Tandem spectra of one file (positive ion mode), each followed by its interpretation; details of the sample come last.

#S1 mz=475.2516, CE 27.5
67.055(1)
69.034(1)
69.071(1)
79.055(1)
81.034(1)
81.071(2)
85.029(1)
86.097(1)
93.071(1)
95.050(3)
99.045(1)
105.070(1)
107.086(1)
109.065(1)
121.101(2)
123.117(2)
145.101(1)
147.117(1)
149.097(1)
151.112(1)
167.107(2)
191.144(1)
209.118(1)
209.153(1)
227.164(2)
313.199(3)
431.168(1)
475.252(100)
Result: Mass differences fit C6H10O5 to 313.199. Low-mass fragments fit 151.112 C10H15O+, 149.097 C10H13O+, 147.117 C11H15+, 145.101 C11H13+, 123.117 C9H15+, 121.101 C9H13+, 109.065 C7H9O+, 107.086 C8H11+, 105.070 C8H9+, 95.050 C6H7O+, 93.071 C7H9+, 81.071 C6H9+, 81.034 C5H5O+. Formula: undetermined. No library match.

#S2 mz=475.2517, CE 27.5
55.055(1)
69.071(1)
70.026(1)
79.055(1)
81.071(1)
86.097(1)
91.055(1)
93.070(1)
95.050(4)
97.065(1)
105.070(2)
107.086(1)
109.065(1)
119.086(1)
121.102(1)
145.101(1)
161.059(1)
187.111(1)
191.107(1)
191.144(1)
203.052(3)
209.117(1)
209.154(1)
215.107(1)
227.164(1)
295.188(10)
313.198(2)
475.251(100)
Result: Mass differences fit C6H12O6 to 295.188. Low-mass fragments fit 145.101 C11H13+, 121.102 C9H13+, 119.086 C9H11+, 109.065 C7H9O+, 107.086 C8H11+, 105.070 C8H9+, 97.065 C6H9O+, 95.050 C6H7O+, 93.070 C7H9+, 91.055 C7H7+, 86.097 C5H12N+, 81.071 C6H9+, 79.055 C6H7+. Formula: undetermined. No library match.

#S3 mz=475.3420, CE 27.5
67.055(40) <C5H7+>
69.071(36) <C5H9+>
79.055(28) <C6H7+>
81.071(99) <C6H9+>
91.055(25) <C7H7+>
93.071(71) <C7H9+>
95.086(90) <C7H11+>
105.070(51) <C8H9+>
107.086(96) <C8H11+>
109.102(69) <C8H13+>
119.086(77) <C9H11+>
121.101(100) <C9H13+>
123.117(38) <C9H15+>
133.101(53) <C10H13+>
135.117(74) <C10H15+>
145.101(25) <C11H13+>
147.117(45) <C11H15+>
149.133(33) <C11H17+>
159.117(28) <C12H15+>
161.133(42) <C12H17+>
175.148(22) <C13H19+>
189.164(35) <C14H21+>
191.179(23) <C14H23+>
217.195(47) <C16H25+>
379.299(26)
397.311(35) <C27H41O2+ (C2H6O3 lost)>
415.321(79) <C27H43O3+ (C2H4O2 lost)>
457.326(22)
Result: Ion formula probably C29H47O5+. Estimated probability 0.76.

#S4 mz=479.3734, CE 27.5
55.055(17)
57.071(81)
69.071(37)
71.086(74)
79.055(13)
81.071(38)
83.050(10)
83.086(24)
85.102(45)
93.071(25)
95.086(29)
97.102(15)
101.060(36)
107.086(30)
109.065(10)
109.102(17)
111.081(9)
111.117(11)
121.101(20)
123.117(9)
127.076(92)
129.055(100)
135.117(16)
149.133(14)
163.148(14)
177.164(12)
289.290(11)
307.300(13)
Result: Low-mass fragments fit 149.133 C11H17+, 135.117 C10H15+, 129.055 C6H9O3+, 127.076 C7H11O2+, 123.117 C9H15+, 121.101 C9H13+, 111.117 C8H15+, 111.081 C7H11O+, 109.102 C8H13+, 109.065 C7H9O+, 107.086 C8H11+, 101.060 C5H9O2+, 97.102 C7H13+, 95.086 C7H11+, 93.071 C7H9+, 85.102 C6H13+. Formula: undetermined. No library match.

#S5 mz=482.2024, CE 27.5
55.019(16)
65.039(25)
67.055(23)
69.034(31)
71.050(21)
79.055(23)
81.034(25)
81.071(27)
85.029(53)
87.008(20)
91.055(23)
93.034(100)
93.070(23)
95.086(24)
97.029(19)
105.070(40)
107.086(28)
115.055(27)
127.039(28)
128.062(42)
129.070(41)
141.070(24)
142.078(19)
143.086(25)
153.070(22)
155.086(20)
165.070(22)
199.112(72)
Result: Candidate ion formulas, none certain: C23H32NO10+ (91% of fragment height). The first would be C23H28O10 as [M+NH4]+. Assuming C23H32NO10+: assigned ions: 199.112 C14H15O+, 165.070 C13H9+, 155.086 C12H11+, 153.070 C12H9+, 143.086 C11H11+, 141.070 C11H9+, 129.070 C10H9+, 127.039 C6H7O3+, 115.055 C9H7+, 107.086 C8H11+, 105.070 C8H9+, 97.029 C5H5O2+, 95.086 C7H11+, 93.070 C7H9+, 93.034 C6H5O+, 91.055 C7H7+, 87.008 C3H3O3+, 85.029 C4H5O2+, 81.071 C6H9+, 81.034 C5H5O+, 79.055 C6H7+, 71.050 C4H7O+, 69.034 C4H5O+, 67.055 C5H7+, 65.039 C5H5+, 55.019 C3H3O+. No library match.

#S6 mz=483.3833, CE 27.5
67.055(3) <C5H7+>
69.071(5) <C5H9+>
81.071(8) <C6H9+>
83.050(3) <C5H7O+>
93.071(5) <C7H9+>
95.086(16) <C7H11+>
105.070(5) <C8H9+>
107.086(9) <C8H11+>
109.102(9) <C8H13+>
119.086(7) <C9H11+>
121.102(9) <C9H13+>
123.117(5) <C9H15+>
133.101(6) <C10H13+>
135.081(4) <C9H11O+>
135.117(9) <C10H15+>
137.133(4) <C10H17+>
147.117(4) <C11H15+>
149.096(12) <C10H13O+>
161.133(3) <C12H17+>
175.148(3) <C13H19+>
177.164(3) <C13H21+>
189.164(7) <C14H21+>
191.179(4) <C14H23+>
215.180(3) <C16H23+>
233.190(6) <C16H25O+>
277.180(6) <C17H25O3+>
287.237(6) <C20H31O+>
483.384(100) <C32H51O3+ precursor>
Result: Ion formula probably C32H51O3+. The call may need more than this one scan. Estimated probability 0.72.

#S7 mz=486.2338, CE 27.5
55.055(24) <C4H7+>
67.055(44) <C5H7+>
69.034(51) <C4H5O+>
71.050(32) <C4H7O+>
79.055(32) <C6H7+>
81.034(37) <C5H5O+>
81.071(32) <C6H9+>
83.050(30) <C5H7O+>
85.029(100) <C4H5O2+>
87.008(38) <C3H3O3+>
91.055(58) <C7H7+>
93.071(32) <C7H9+>
95.050(43) <C6H7O+>
95.086(51) <C7H11+>
97.029(27) <C5H5O2+>
105.019(40) <C3H5O4+>
105.034(39) <C7H5O+>
105.070(50) <C8H9+>
109.029(30) <C6H5O2+>
109.102(23) <C8H13+>
117.070(21) <C9H9+>
119.086(42) <C9H11+>
127.039(60) <C6H7O3+>
129.070(25) <C10H9+>
133.101(21) <C10H13+>
137.096(23) <C9H13O+>
145.050(24) <C6H9O4+>
147.080(23) <C10H11O+>
Result: Ion formula probably C23H36NO10+. Estimated probability 0.88.

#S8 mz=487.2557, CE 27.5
55.055(29) <C4H7+>
67.055(25) <C5H7+>
69.034(34) <C4H5O+>
69.071(69) <C5H9+>
71.050(20) <C4H7O+>
79.055(22) <C6H7+>
81.034(33) <C5H5O+>
81.071(49) <C6H9+>
83.086(26) <C6H11+>
85.029(58) <C4H5O2+>
87.008(26) <C3H3O3+>
93.070(41) <C7H9+>
95.086(64) <C7H11+>
97.066(22) <C6H9O+>
105.070(25) <C8H9+>
107.086(57) <C8H11+>
109.029(32) <C6H5O2+>
109.101(30) <C8H13+>
119.086(39) <C9H11+>
121.101(24) <C9H13+>
123.081(28) <C8H11O+>
125.133(25) <C9H17+>
127.039(52) <C6H7O3+>
135.117(53) <C10H15+>
149.133(21) <C11H17+>
153.127(29) <C10H17O+>
203.180(23) <C15H23+>
221.190(100) <C15H25O+>
Result: Ion formula probably C24H39O10+. Estimated probability 0.81.

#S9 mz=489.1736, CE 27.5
67.055(3) <C5H7+>
69.034(4) <C4H5O+>
69.071(2) <C5H9+>
79.055(2) <C6H7+>
81.034(2) <C5H5O+>
81.071(6) <C6H9+>
85.029(6) <C4H5O2+>
91.055(2) <C7H7+>
93.070(4) <C7H9+>
95.086(5) <C7H11+>
101.006(9)
107.086(4) <C8H11+>
109.029(2) <C6H5O2+>
109.102(3) <C8H13+>
119.086(2) <C9H11+>
121.101(2) <C9H13+>
123.117(11) <C9H15+>
127.039(4) <C6H7O3+>
135.117(2) <C10H15+>
223.115(4)
241.124(14)
243.048(4) <C8H12NaO7+>
287.038(9) <C9H12NaO9+>
289.053(5) <C9H14NaO9+>
403.174(7) <C20H28NaO7+ (C3H2O3 lost)>
445.184(37) <C22H30NaO8+ (CO2 lost)>
446.185(3)
489.173(100) <C23H30NaO10+ precursor>
Result: Ion formula probably C23H30NaO10+. Estimated probability 0.88.

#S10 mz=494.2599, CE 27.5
53.039(4) <C4H5+>
55.055(6) <C4H7+>
67.055(11) <C5H7+>
69.034(9) <C4H5O+>
69.071(5) <C5H9+>
71.050(4)
81.034(9) <C5H5O+>
81.071(19) <C6H9+>
85.029(32) <C4H5O2+>
87.008(9) <C3H3O3+>
95.086(73) <C7H11+>
97.029(10) <C5H5O2+>
97.102(4)
99.045(4) <C5H7O2+>
105.019(7) <C3H5O4+>
107.086(3)
109.029(11) <C6H5O2+>
109.102(37) <C8H13+>
123.117(9) <C9H15+>
127.039(15) <C6H7O3+>
145.050(4)
165.164(100) <C12H21+>
166.168(4)
175.148(5) <C13H19+>
193.159(23) <C13H21O+>
211.169(45) <C13H23O2+>
229.180(8) <C13H25O3+>
231.050(4)
Result: Likely formula C22H36O11 ([M+NH4]+, ion C22H40NO11+). Estimated probability 0.79.

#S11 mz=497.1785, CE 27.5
59.050(6) <C3H7O+>
69.034(4) <C4H5O+>
69.071(6) <C5H9+>
81.071(5) <C6H9+>
85.029(4) <C4H5O2+>
91.055(5) <C7H7+>
93.070(3) <C7H9+>
95.086(5) <C7H11+>
98.976(10)
105.070(4) <C8H9+>
107.086(4) <C8H11+>
109.029(3) <C6H5O2+>
116.986(4)
119.086(4) <C9H11+>
127.039(6) <C6H7O3+>
127.112(3) <C8H15O+>
129.128(6) <C8H17O+>
131.002(3)
131.086(3) <C10H11+>
133.101(3) <C10H13+>
153.019(4) <C7H5O4+>
169.101(7) <C13H13+>
173.133(3) <C13H17+>
177.008(4)
305.027(20) <C12H10NaO8+>
453.191(9) <C24H30NaO7+ (CO2 lost)>
479.156(4)
497.177(100) <C25H30NaO9+ precursor>
Result: Ion formula probably C25H30NaO9+. Estimated probability 0.59.

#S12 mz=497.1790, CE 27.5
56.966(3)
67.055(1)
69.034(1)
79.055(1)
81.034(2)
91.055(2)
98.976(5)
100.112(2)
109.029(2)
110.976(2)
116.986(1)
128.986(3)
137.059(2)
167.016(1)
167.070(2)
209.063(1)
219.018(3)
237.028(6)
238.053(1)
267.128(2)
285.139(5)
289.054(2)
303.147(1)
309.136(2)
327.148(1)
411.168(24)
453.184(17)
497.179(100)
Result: Low-mass fragments fit 109.029 C6H5O2+, 100.112 C6H14N+, 91.055 C7H7+, 79.055 C6H7+. Formula: undetermined. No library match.

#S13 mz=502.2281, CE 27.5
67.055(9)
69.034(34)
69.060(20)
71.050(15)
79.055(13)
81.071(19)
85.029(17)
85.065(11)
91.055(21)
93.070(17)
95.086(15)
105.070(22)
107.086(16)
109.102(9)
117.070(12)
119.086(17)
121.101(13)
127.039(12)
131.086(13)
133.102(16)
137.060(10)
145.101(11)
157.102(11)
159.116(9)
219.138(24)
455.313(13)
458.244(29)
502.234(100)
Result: Low-mass fragments fit 157.102 C12H13+, 145.101 C11H13+, 133.102 C10H13+, 131.086 C10H11+, 127.039 C6H7O3+, 121.101 C9H13+, 119.086 C9H11+, 117.070 C9H9+, 109.102 C8H13+, 107.086 C8H11+, 105.070 C8H9+, 95.086 C7H11+, 93.070 C7H9+, 91.055 C7H7+, 85.065 C5H9O+, 85.029 C4H5O2+, 81.071 C6H9+, 79.055 C6H7+. Often a marker: 91.055 (benzyl or tropylium); isomers are possible. Formula: undetermined. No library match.

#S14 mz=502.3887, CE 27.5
55.055(15) <C4H7+>
67.055(16) <C5H7+>
69.014(15)
69.018(12)
69.071(19) <C5H9+>
79.055(16) <C6H7+>
81.071(33) <C6H9+>
93.070(31) <C7H9+>
95.086(56) <C7H11+>
105.070(26) <C8H9+>
107.086(40) <C8H11+>
109.102(31) <C8H13+>
119.086(36) <C9H11+>
121.101(36) <C9H13+>
123.117(26) <C9H15+>
133.101(34) <C10H13+>
135.117(23) <C10H15+>
145.101(23) <C11H13+>
147.117(19) <C11H15+>
149.132(15) <C11H17+>
159.117(16) <C12H15+>
161.132(16) <C12H17+>
173.132(15) <C13H17+>
175.148(13) <C13H19+>
187.148(17) <C14H19+>
189.164(21) <C14H21+>
395.331(100) <C28H43O+>
455.352(65) <C30H47O3+ (CH5NO lost)>
Result: Ion formula probably C31H52NO4+. Estimated probability 0.82.

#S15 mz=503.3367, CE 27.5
67.055(11) <C5H7+>
81.071(12) <C6H9+>
91.055(8) <C7H7+>
93.070(13) <C7H9+>
95.086(31) <C7H11+>
105.070(17) <C8H9+>
107.086(17) <C8H11+>
109.102(11) <C8H13+>
119.086(33) <C9H11+>
121.102(11) <C9H13+>
131.086(12) <C10H11+>
133.101(14) <C10H13+>
143.086(8) <C11H11+>
145.101(20) <C11H13+>
147.117(7) <C11H15+>
157.101(9) <C12H13+>
159.117(10) <C12H15+>
161.133(8) <C12H17+>
173.133(8) <C13H17+>
175.148(7) <C13H19+>
185.133(6) <C14H17+>
187.148(21) <C14H19+>
199.148(7) <C15H19+>
201.164(7) <C15H21+>
203.143(18) <C14H19O+>
455.316(100) <C29H43O4+ (CH4O2 lost)>
456.318(10)
503.337(9) <C30H47O6+ precursor>
Result: Likely formula C30H46O6 ([M+H]+, ion C30H47O6+). Estimated probability 0.71.

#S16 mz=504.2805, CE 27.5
55.055(25) <C4H7+>
67.055(44) <C5H7+>
69.034(27) <C4H5O+>
69.071(100) <C5H9+>
79.055(31) <C6H7+>
81.071(81) <C6H9+>
85.029(38) <C4H5O2+>
91.055(34) <C7H7+>
93.070(57) <C7H9+>
95.086(80) <C7H11+>
105.070(60) <C8H9+>
107.086(50) <C8H11+>
109.102(67) <C8H13+>
119.086(66) <C9H11+>
121.101(45) <C9H13+>
123.117(24) <C9H15+>
127.039(19) <C6H7O3+>
131.086(23) <C10H11+>
133.102(39) <C10H13+>
135.117(38) <C10H15+>
145.101(29) <C11H13+>
147.117(36) <C11H15+>
159.117(17) <C12H15+>
161.133(19) <C12H17+>
187.148(21) <C14H19+>
203.180(35) <C15H23+>
456.319(91)
487.306(23)
Result: Ion formula probably C24H42NO10+. Estimated probability 0.61.

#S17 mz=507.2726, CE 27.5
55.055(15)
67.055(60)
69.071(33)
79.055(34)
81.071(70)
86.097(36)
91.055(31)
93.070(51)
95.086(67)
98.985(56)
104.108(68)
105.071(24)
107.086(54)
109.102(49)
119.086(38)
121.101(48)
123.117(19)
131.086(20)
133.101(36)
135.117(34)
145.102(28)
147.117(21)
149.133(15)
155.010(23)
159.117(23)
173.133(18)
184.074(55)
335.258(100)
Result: Low-mass fragments fit 173.133 C13H17+, 159.117 C12H15+, 149.133 C11H17+, 147.117 C11H15+, 145.102 C11H13+, 135.117 C10H15+, 133.101 C10H13+, 131.086 C10H11+, 123.117 C9H15+, 121.101 C9H13+, 119.086 C9H11+, 109.102 C8H13+, 107.086 C8H11+, 105.071 C8H9+, 104.108 C5H14NO+, 95.086 C7H11+, 93.070 C7H9+, 91.055 C7H7+, 86.097 C5H12N+, 81.071 C6H9+. Often a marker: 104.108 (choline), 91.055 (benzyl or tropylium); isomers are possible. Formula: undetermined. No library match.

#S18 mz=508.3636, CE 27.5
67.055(13) <C5H7+>
69.071(13) <C5H9+>
81.071(23) <C6H9+>
93.071(19) <C7H9+>
95.086(52) <C7H11+>
105.070(17) <C8H9+>
107.086(30) <C8H11+>
109.102(30) <C8H13+>
119.086(22) <C9H11+>
121.102(29) <C9H13+>
123.117(12) <C9H15+>
133.101(18) <C10H13+>
135.117(22) <C10H15+>
137.096(20) <C9H13O+>
145.101(14) <C11H13+>
147.117(15) <C11H15+>
149.133(12) <C11H17+>
159.117(12) <C12H15+>
161.133(9) <C12H17+>
175.148(10) <C13H19+>
183.102(19) <C10H15O3+>
189.164(12) <C14H21+>
191.180(20) <C14H23+>
195.003(40)
231.211(21) <C17H27+>
314.277(13)
413.305(15) <C27H41O3+ (C2H9NO3 lost)>
431.316(100) <C27H43O4+ (C2H7NO2 lost)>
Result: Ion formula probably C29H50NO6+. Estimated probability 0.83.

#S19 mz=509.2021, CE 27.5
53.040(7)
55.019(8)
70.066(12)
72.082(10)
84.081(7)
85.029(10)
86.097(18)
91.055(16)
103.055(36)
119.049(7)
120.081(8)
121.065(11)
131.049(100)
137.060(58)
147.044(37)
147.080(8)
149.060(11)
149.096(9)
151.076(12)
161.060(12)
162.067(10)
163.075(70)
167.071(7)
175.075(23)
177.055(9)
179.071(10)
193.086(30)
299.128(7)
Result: Low-mass fragments fit 167.071 C9H11O3+, 151.076 C9H11O2+, 149.096 C10H13O+, 121.065 C8H9O+, 120.081 C8H10N+, 103.055 C8H7+, 91.055 C7H7+, 85.029 C4H5O2+, 84.081 C5H10N+. Often a marker: 91.055 (benzyl or tropylium); isomers are possible. Formula: undetermined. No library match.

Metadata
Study organism: Platycodon grandiflorus
Instrument: Q Exactive
Dataset: Reference metabolome of Platycodon grandiflorus, several tissues, redundant spectra removed
